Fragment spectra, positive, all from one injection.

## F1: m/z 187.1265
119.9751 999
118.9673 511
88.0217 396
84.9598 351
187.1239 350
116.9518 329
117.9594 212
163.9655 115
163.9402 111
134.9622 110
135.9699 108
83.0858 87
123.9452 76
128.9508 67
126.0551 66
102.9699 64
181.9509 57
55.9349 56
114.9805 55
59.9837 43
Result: Best ion formula, uncertain: C9H19N2S+. Some main peaks are unassigned, so the spectrum may be mixed. Retention 324 s.

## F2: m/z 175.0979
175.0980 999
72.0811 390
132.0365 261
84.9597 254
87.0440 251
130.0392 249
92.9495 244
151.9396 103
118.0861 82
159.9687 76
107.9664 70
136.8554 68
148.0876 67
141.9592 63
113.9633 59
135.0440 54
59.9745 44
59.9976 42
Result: Best ion formula, uncertain: C9H11N4+. Another ion of the same compound would help confirm this. Retention 331 s.

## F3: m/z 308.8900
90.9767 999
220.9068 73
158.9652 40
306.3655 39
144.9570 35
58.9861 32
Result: Likely inorganic or metal-containing ion. Retention 414 s.

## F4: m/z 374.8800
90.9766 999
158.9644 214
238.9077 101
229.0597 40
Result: Likely inorganic or metal-containing ion. Retention 496 s.

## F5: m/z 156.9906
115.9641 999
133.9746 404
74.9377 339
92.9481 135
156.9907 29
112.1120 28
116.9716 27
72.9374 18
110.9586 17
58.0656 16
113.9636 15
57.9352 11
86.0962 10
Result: Likely inorganic or metal-containing ion. Retention 715 s.

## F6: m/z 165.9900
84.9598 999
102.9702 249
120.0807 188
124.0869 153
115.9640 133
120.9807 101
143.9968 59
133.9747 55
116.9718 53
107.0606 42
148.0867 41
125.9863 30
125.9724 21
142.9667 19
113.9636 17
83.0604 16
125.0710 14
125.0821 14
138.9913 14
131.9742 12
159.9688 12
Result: No annotation. Retention 716 s.

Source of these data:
MS platform: Q Exactive
Run type: blank
Method: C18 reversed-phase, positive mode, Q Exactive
Study: SEED - Hyperbaric
Repository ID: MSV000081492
